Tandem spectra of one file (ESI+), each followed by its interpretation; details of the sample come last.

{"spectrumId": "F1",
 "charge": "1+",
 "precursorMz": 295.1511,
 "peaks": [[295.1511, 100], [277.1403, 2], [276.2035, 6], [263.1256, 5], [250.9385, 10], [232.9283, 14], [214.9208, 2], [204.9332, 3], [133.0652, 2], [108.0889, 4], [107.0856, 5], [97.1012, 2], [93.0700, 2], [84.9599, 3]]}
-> C14H24NaO5+; most likely C14H24O5 as [M+Na]+. No structure assigned. Observed at 267 s.

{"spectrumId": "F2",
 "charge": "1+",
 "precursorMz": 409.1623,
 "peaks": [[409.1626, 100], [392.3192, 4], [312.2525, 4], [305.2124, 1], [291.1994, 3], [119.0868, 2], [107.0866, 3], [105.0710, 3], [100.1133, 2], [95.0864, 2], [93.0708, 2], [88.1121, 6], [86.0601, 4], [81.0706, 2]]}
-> By mass alone: 88.1121 C5H14N+, 86.0601 C4H8NO+, 81.0706 C6H9+. No formula scored well. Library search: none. Observed at 267 s.

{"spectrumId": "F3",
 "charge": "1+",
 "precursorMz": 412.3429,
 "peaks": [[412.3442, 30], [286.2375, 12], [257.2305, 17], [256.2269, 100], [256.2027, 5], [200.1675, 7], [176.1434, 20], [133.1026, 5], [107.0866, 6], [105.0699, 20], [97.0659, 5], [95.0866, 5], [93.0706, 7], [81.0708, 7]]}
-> Tentative composition C24H46NO4+. This scan alone may not settle the call. Observed at 267 s.
Assigned peaks: 81.0708 = C6H9+; 93.0706 = C7H9+; 105.0699 = C8H9+; 176.1434 = C12H18N+; 256.2269 = C15H30NO2+; 286.2375 = C16H32NO3+; 412.3442 = precursor

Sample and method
Species: Zea mays
MS platform: Q-Exactive
Preparation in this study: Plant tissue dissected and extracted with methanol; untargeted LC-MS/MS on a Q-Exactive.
Material: corn plant tissue
Extract: methanol
Treatment: untreated control
Title: Corn-Bacillus Interaction V
